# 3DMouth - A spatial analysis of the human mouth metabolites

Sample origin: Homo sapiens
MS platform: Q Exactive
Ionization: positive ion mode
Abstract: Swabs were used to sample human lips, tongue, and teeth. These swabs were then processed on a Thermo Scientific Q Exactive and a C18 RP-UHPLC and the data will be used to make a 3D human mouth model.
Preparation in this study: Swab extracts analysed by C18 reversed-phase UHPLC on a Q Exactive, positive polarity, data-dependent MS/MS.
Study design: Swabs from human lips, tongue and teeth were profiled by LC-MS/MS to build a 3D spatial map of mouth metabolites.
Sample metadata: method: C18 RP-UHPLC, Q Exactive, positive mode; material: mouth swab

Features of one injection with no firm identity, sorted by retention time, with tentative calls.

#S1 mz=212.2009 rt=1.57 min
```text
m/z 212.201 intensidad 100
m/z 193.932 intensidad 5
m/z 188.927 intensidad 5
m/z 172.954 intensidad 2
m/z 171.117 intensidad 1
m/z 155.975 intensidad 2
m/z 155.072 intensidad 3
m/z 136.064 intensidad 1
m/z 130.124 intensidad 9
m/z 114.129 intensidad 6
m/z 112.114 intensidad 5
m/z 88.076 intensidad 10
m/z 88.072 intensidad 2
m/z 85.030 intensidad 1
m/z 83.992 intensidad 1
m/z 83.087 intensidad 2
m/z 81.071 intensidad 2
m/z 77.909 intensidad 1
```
Ion formula C13H26NO+; adduct and structure open. This scan alone may not settle the call.

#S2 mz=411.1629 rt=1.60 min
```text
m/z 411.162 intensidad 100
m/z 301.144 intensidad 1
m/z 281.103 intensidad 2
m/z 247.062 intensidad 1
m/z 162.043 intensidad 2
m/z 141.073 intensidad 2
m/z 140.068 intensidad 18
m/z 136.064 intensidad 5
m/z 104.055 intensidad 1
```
Ion formula C18H28NaO9+; adduct and structure open. This ion alone may not settle the call.

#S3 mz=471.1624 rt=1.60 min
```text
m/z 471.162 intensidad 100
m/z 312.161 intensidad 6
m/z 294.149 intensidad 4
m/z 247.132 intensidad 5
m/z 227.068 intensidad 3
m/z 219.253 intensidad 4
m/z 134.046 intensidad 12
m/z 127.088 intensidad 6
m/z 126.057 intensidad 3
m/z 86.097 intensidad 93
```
By mass alone: 127.088 C6H11N2O+, 86.097 C5H12N+. Tentative formulas, best first: C21H23N6O7+, score 0.11.
